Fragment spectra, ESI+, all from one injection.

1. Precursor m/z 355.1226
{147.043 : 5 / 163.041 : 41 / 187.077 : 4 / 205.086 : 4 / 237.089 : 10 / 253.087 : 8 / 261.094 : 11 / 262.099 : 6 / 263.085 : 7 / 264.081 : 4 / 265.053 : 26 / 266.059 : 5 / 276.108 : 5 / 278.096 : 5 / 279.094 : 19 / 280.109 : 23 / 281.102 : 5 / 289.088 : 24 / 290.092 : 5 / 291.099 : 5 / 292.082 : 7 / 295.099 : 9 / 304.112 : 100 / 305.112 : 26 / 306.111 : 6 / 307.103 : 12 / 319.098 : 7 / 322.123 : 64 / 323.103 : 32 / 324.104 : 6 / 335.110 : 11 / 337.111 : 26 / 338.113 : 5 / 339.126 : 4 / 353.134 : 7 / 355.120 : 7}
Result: Tentative composition C20H19O6+. This scan alone may not settle the call. It comes off at 2.8 min.

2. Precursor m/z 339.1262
{147.080 : 8 = C10H11O+ / 163.039 : 26 = C9H7O3+ / 237.092 : 8 = C16H13O2+ / 239.074 : 11 / 240.080 : 10 / 245.097 : 9 = C18H13O+ / 248.086 : 12 / 249.091 : 27 = C17H13O2+ / 250.096 : 8 / 251.100 : 13 / 260.085 : 8 / 261.092 : 17 = C18H13O2+ / 262.097 : 9 / 263.108 : 100 = C18H15O2+ / 264.104 : 22 / 265.110 : 8 / 273.095 : 18 / 275.107 : 16 = C19H15O2+ / 276.090 : 10 / 277.092 : 9 / 278.096 : 18 / 279.100 : 42 = C18H15O3+ / 280.101 : 9 / 288.116 : 29 / 289.108 : 8 = C16H17O5+ / 291.102 : 24 / 293.119 : 38 = C19H17O3+ / 294.118 : 7 / 297.114 : 29 = C18H17O4+ / 303.103 : 14 = C20H15O3+ / 306.125 : 63 / 307.129 : 16 / 319.099 : 13 / 321.115 : 30 = C20H17O4+ / 322.115 : 8 / 339.126 : 13 = C20H19O5+ (precursor)}
Result: Likely formula C20H18O5 ([M+H]+, ion C20H19O5+). (p = 0.82). It comes off at 2.8 min.

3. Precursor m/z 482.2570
{105.068 : 23 = C8H9+ / 119.082 : 16 / 131.083 : 24 / 143.083 : 25 / 145.092 : 17 / 155.085 : 17 = C12H11+ / 157.097 : 17 / 169.099 : 17 = C13H13+ / 183.108 : 18 / 193.101 : 14 = C15H13+ / 195.111 : 20 / 207.116 : 21 = C16H15+ / 209.124 : 17 / 213.123 : 16 / 219.114 : 13 = C17H15+ / 221.128 : 18 / 225.112 : 13 = C12H17O4+ / 233.126 : 14 / 243.129 : 16 / 249.124 : 15 / 260.153 : 13 / 261.135 : 19 = C12H21O6+ / 263.140 : 14 = C19H19O+ / 275.144 : 15 = C20H19O+ / 279.140 : 13 = C19H19O2+ / 327.167 : 16 / 341.175 : 17 = C21H25O4+ / 345.184 : 18 = C24H25O2+ / 376.224 : 15 / 381.204 : 29 = C24H29O4+ / 422.231 : 17 = C26H32NO4+ / 428.222 : 14 = C28H30NO3+ / 446.234 : 25 = C28H32NO4+ / 464.245 : 52 = C28H34NO5+ / 465.243 : 22 / 482.255 : 100 = C28H36NO6+ (precursor)}
Result: Tentative composition C28H36NO6+. (p = 0.75). It comes off at 2.8 min.

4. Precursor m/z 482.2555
{98.094 : 21 / 105.067 : 25 / 117.068 : 21 / 119.082 : 35 / 121.064 : 21 = C8H9O+ / 129.064 : 24 / 131.082 : 31 / 143.082 : 38 / 145.094 : 19 / 159.085 : 22 / 181.102 : 26 = C14H13+ / 195.112 : 28 / 207.117 : 41 = C16H15+ / 213.122 : 26 / 223.128 : 21 / 233.125 : 29 / 243.128 : 19 / 251.121 : 25 / 255.129 : 22 / 263.141 : 20 = C19H19O+ / 275.147 : 20 = C13H23O6+ / 287.132 : 22 / 289.128 : 19 / 291.124 : 21 = C16H19O5+ / 301.145 : 24 = C18H21O4+ / 319.105 : 30 / 327.164 : 25 / 341.173 : 21 = C21H25O4+ / 345.186 : 19 = C24H25O2+ / 381.204 : 30 = C24H29O4+ / 422.228 : 21 = C26H32NO4+ / 428.226 : 21 = C28H30NO3+ / 446.233 : 22 = C28H32NO4+ / 464.246 : 64 = C28H34NO5+ / 465.247 : 21 / 482.253 : 100 = C28H36NO6+ (precursor)}
Result: Tentative composition C28H36NO6+. This scan alone may not settle the call. (p = 0.73). It comes off at 2.9 min.

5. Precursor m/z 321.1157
{121.063 : 2 / 231.081 : 2 / 232.089 : 8 / 233.094 : 3 / 235.078 : 3 / 236.083 : 4 / 245.096 : 3 / 247.097 : 2 / 248.088 : 2 / 260.084 : 11 / 261.091 : 7 = C18H13O2+ / 262.098 : 4 / 263.077 : 3 / 264.080 : 11 / 275.108 : 26 = C19H15O2+ / 276.109 : 5 / 277.091 : 3 / 278.095 : 6 / 279.105 : 100 = C18H15O3+ / 280.107 : 19 / 288.079 : 4 / 289.086 : 4 = C19H13O3+ / 290.094 : 5 / 291.077 : 2 / 293.118 : 4 / 303.104 : 33 = C20H15O3+ / 304.107 : 8 / 305.090 : 4 / 306.090 : 8 / 321.114 : 8 = C20H17O4+ (precursor)}
Result: Tentative composition C20H17O4+. (p = 0.77). It comes off at 2.9 min.

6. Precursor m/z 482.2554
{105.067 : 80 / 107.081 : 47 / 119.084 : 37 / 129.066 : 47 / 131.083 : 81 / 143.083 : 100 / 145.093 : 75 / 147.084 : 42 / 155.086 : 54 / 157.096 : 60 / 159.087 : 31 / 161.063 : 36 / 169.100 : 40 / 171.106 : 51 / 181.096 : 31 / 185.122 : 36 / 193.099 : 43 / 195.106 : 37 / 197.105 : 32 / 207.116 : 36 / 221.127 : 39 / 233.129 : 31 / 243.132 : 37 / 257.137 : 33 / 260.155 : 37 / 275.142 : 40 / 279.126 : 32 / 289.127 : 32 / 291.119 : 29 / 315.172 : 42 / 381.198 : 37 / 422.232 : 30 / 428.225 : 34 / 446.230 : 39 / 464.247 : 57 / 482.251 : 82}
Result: Tentative composition C28H36NO6+. This scan alone may not settle the call. It comes off at 2.9 min.

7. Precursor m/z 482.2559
{93.065 : 18 / 105.068 : 28 / 131.083 : 25 / 143.083 : 32 / 145.092 : 23 / 155.084 : 19 = C12H11+ / 171.111 : 19 / 195.108 : 20 / 197.102 : 21 = C7H17O6+ / 207.115 : 21 = C16H15+ / 219.117 : 19 = C17H15+ / 221.125 : 27 / 233.127 : 24 / 235.118 : 21 = C10H19O6+ / 237.119 : 21 / 245.130 : 22 = C19H17+ / 247.123 : 19 / 249.124 : 27 / 261.133 : 22 = C12H21O6+ / 263.131 : 18 / 273.134 : 21 = C13H21O6+ / 275.138 : 25 / 277.128 : 20 / 279.134 : 21 / 289.129 : 24 / 291.133 : 21 / 303.139 : 23 = C21H19O2+ / 327.162 : 22 = C20H23O4+ / 341.176 : 18 = C21H25O4+ / 381.202 : 30 = C24H29O4+ / 422.233 : 20 = C26H32NO4+ / 428.220 : 18 = C28H30NO3+ / 446.232 : 26 = C28H32NO4+ / 464.245 : 61 = C28H34NO5+ / 465.245 : 26 / 482.253 : 100 = C28H36NO6+ (precursor)}
Result: Tentative composition C28H36NO6+. (p = 0.75). It comes off at 3.0 min.

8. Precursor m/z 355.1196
{135.043 : 7 = C8H7O2+ / 147.041 : 9 / 163.039 : 21 = C9H7O3+ / 205.082 : 8 / 225.095 : 7 / 248.081 : 6 / 249.088 : 11 = C17H13O2+ / 253.087 : 16 = C16H13O3+ / 260.083 : 6 / 263.103 : 6 / 265.052 : 24 = C16H9O4+ / 267.079 : 11 / 276.077 : 11 / 277.086 : 22 = C18H13O3+ / 278.089 : 8 / 279.070 : 4 / 280.076 : 9 / 281.081 : 7 = C17H13O4+ / 289.093 : 5 / 291.100 : 40 / 292.105 : 100 / 293.108 : 19 / 294.093 : 5 / 295.072 : 16 / 296.073 : 9 / 305.084 : 7 = C19H13O4+ / 307.102 : 7 / 309.082 : 6 / 319.094 : 22 = C20H15O4+ / 320.099 : 7 / 323.094 : 24 = C19H15O5+ / 324.091 : 6 / 335.090 : 7 / 337.109 : 30 = C20H17O5+ / 353.104 : 4 / 355.116 : 5 = C20H19O6+ (precursor)}
Result: Tentative composition C20H19O6+. This scan alone may not settle the call. (p = 0.83). It comes off at 3.1 min.

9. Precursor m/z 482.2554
{91.051 : 25 / 105.066 : 35 / 117.066 : 26 / 119.084 : 32 / 121.065 : 29 = C8H9O+ / 131.084 : 43 = C10H11+ / 143.084 : 38 = C11H11+ / 145.094 : 42 / 157.093 : 27 / 169.097 : 29 / 181.097 : 23 / 193.101 : 24 = C15H13+ / 195.110 : 26 / 207.112 : 31 / 209.123 : 39 / 211.083 : 23 / 213.125 : 24 / 221.125 : 28 / 223.112 : 26 = C16H15O+ / 243.131 : 30 / 245.129 : 31 / 249.128 : 27 = C18H17O+ / 265.125 : 28 / 273.131 : 24 = C13H21O6+ / 279.109 : 41 / 303.123 : 24 = C17H19O5+ / 321.120 : 62 / 325.155 : 25 / 341.181 : 28 / 381.206 : 25 = C24H29O4+ / 428.223 : 26 = C28H30NO3+ / 446.232 : 34 = C28H32NO4+ / 464.245 : 54 = C28H34NO5+ / 465.245 : 35 / 480.237 : 29 / 482.254 : 100 = C28H36NO6+ (precursor)}
Result: Tentative composition C28H36NO6+. This scan alone may not settle the call. (p = 0.73). It comes off at 3.1 min.

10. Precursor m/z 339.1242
{163.038 : 8 = C9H7O3+ / 237.091 : 12 = C16H13O2+ / 239.072 : 8 = C15H11O3+ / 240.078 : 13 / 247.080 : 9 / 248.084 : 14 / 249.080 : 10 / 251.104 : 9 = C17H15O2+ / 253.087 : 9 = C16H13O3+ / 261.092 : 15 = C18H13O2+ / 262.095 : 9 / 263.075 : 14 / 264.078 : 12 / 266.062 : 15 / 275.098 : 11 / 276.088 : 14 / 277.084 : 8 = C18H13O3+ / 278.094 : 16 / 279.100 : 39 = C18H15O3+ / 281.084 : 15 / 282.091 : 15 / 289.085 : 16 = C19H13O3+ / 291.101 : 100 / 292.104 : 21 / 293.118 : 44 = C19H17O3+ / 294.121 : 12 / 296.105 : 68 / 297.112 : 57 = C18H17O4+ / 303.101 : 10 = C20H15O3+ / 304.096 : 8 / 306.092 : 10 / 319.097 : 20 / 321.114 : 45 = C20H17O4+ / 322.115 : 12 / 337.106 : 8 / 339.123 : 19 = C20H19O5+ (precursor)}
Result: Likely formula C20H18O5 ([M+H]+, ion C20H19O5+). (p = 0.70). It comes off at 3.2 min.
Ranked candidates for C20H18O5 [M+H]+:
0.06 COc1cccc2c1C1Oc3ccc4c(c3C2O1)C(=O)CC(C)(O)C4
0.04 12-deoxo-12-hydroxy-8-O-methyltetrangomycin, COc1cccc2c1C(=O)c1ccc3c(c1C2O)C(=O)CC(C)(O)C3
0.90 something else

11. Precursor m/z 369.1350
{119.047 : 2 / 121.064 : 2 / 145.063 : 3 / 147.043 : 25 = C9H7O2+ / 148.046 : 2 / 159.081 : 3 / 163.075 : 6 = C10H11O2+ / 165.056 : 4 = C9H9O3+ / 187.076 : 16 = C12H11O2+ / 205.086 : 15 = C12H13O3+ / 251.072 : 10 = C16H11O3+ / 252.077 : 5 / 253.085 : 10 = C16H13O3+ / 277.086 : 2 / 279.067 : 100 = C17H11O4+ / 280.070 : 18 / 291.102 : 4 / 295.098 : 7 = C18H15O4+ / 319.097 : 21 = C20H15O4+ / 320.099 : 4 / 337.109 : 72 = C20H17O5+ / 338.112 : 14 / 355.118 : 3 / 369.133 : 2 = C21H21O6+ (precursor)}
Result: Likely formula C21H20O6 ([M+H]+, ion C21H21O6+). (p = 0.75). It comes off at 3.2 min.

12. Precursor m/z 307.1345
{203.085 : 7 = C16H11+ / 207.099 : 9 / 229.102 : 13 = C18H13+ / 231.080 : 14 = C17H11O+ / 233.094 : 19 = C17H13O+ / 235.080 : 9 / 246.109 : 16 / 247.091 : 11 / 248.090 : 7 / 249.090 : 41 = C17H13O2+ / 250.102 : 28 / 251.109 : 15 = C17H15O2+ / 256.088 : 9 / 257.095 : 8 = C19H13O+ / 258.106 : 26 / 259.104 : 19 / 261.103 : 7 / 262.091 : 10 / 263.105 : 14 = C18H15O2+ / 264.103 : 14 / 271.123 : 9 / 272.092 : 17 / 273.092 : 11 = C19H13O2+ / 274.097 : 39 / 275.090 : 10 / 276.107 : 13 / 277.090 : 44 / 278.099 : 10 / 287.102 : 18 / 288.106 : 11 / 289.119 : 100 = C20H17O2+ / 290.121 : 19 / 291.099 : 10 / 292.105 : 10 / 305.082 : 11 / 307.137 : 82}
Result: Tentative composition C20H19O3+. (p = 0.81). It comes off at 3.2 min.
Ranked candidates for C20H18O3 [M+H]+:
0.11 Xestosaprol I, CC12CCC(O)C3COC(=C31)C(=O)c1cc3ccccc3cc12
0.05 CC1=C2C=C3C(=O)c4cc(O)ccc4C(=O)C3(C)C(C)=C2CC1
0.84 something else

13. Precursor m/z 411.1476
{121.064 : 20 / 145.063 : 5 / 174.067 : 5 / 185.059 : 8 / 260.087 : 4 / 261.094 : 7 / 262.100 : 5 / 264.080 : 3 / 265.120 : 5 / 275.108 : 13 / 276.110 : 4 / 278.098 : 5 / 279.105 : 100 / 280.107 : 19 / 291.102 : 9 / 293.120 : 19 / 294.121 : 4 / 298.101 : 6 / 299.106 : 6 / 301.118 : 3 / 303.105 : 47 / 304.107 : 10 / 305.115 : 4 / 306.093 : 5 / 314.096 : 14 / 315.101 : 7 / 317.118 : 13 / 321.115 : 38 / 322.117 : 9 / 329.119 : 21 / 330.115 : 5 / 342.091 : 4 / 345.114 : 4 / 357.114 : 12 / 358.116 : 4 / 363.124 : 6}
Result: Precursor loses 3 H2O to 357.114, C5H8O4 to 279.105. Candidate ion formulas, none certain: C23H23O7+ (100% of fragment height). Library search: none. It comes off at 3.2 min.

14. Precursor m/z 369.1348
{145.061 : 8 / 147.044 : 24 = C9H7O2+ / 148.049 : 3 / 165.055 : 3 / 177.051 : 3 / 187.079 : 13 / 205.085 : 13 = C12H13O3+ / 206.093 : 3 / 209.128 : 5 / 211.146 : 7 / 223.086 : 3 / 247.109 : 3 / 251.074 : 13 / 252.077 : 5 / 253.093 : 6 / 257.088 : 3 / 259.136 : 3 / 271.077 : 3 / 274.054 : 3 / 275.114 : 5 / 276.088 : 5 / 277.086 : 6 = C18H13O3+ / 279.069 : 100 / 280.071 : 16 / 281.074 : 4 / 290.098 : 3 / 292.074 : 6 / 295.105 : 7 / 303.101 : 14 = C20H15O3+ / 307.097 : 7 = C19H15O4+ / 309.130 : 3 / 319.095 : 16 = C20H15O4+ / 320.103 : 4 / 331.087 : 3 / 337.108 : 63 = C20H17O5+ / 338.114 : 15}
Result: Likely formula C21H20O6 ([M+H]+, ion C21H21O6+). (p = 0.72). It comes off at 3.3 min.

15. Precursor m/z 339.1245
{163.035 : 13 / 237.091 : 18 = C16H13O2+ / 240.074 : 9 / 247.082 : 9 / 248.085 : 16 / 251.105 : 14 = C17H15O2+ / 253.087 : 16 = C16H13O3+ / 260.083 : 11 / 261.092 : 25 = C18H13O2+ / 262.098 : 12 / 263.081 : 11 / 264.083 : 21 / 265.086 : 9 / 266.062 : 9 / 275.103 : 15 / 276.086 : 20 / 277.092 : 19 / 278.097 : 28 / 279.097 : 30 / 280.102 : 11 / 281.084 : 10 = C17H13O4+ / 289.087 : 20 = C19H13O3+ / 291.102 : 100 / 292.102 : 31 / 293.117 : 54 = C19H17O3+ / 294.120 : 12 / 295.101 : 11 / 296.105 : 18 / 297.114 : 33 = C18H17O4+ / 303.098 : 15 = C20H15O3+ / 306.093 : 9 / 319.097 : 29 / 320.105 : 9 / 321.114 : 53 = C20H17O4+ / 322.119 : 10 / 339.121 : 19 = C20H19O5+ (precursor)}
Result: Likely formula C20H18O5 ([M+H]+, ion C20H19O5+). (p = 0.82). It comes off at 3.4 min.

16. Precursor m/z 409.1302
{145.063 : 7 = C10H9O+ / 161.058 : 6 = C10H9O2+ / 217.047 : 6 = C12H9O4+ / 262.101 : 9 / 273.096 : 7 / 274.103 : 8 / 275.102 : 5 / 277.122 : 24 = C19H17O2+ / 279.102 : 9 = C18H15O3+ / 285.092 : 6 = C20H13O2+ / 287.107 : 7 = C20H15O2+ / 290.096 : 10 / 291.103 : 100 / 292.104 : 19 / 298.098 : 6 / 299.107 : 11 = C21H15O2+ / 300.089 : 8 / 302.093 : 8 / 303.104 : 23 = C20H15O3+ / 305.119 : 45 = C20H17O3+ / 306.116 : 9 / 314.094 : 13 / 315.101 : 36 = C21H15O3+ / 316.111 : 10 / 317.108 : 11 / 319.097 : 6 = C20H15O4+ / 321.114 : 6 = C20H17O4+ / 327.104 : 16 = C22H15O3+ / 328.107 : 8 / 329.115 : 6 = C22H17O3+ / 330.094 : 6 / 331.091 : 6 / 333.116 : 24 = C21H17O4+ / 345.113 : 6 = C22H17O4+ / 357.113 : 17 / 373.109 : 8 = C23H17O5+}
Result: Likely formula C23H20O7 ([M+H]+, ion C23H21O7+). (p = 0.80). It comes off at 3.4 min.

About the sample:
Organism or sample type: Streptomyces sp. QL37
Instrument: microTOF LC
Preparation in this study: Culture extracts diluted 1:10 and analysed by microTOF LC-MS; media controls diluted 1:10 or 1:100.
Medium: minimal medium (MM)
Genotype: overexpression of SARP under ermE promoter
Data set: Streptomyces species QL37 standards
Tags: standards, pure compounds
Repository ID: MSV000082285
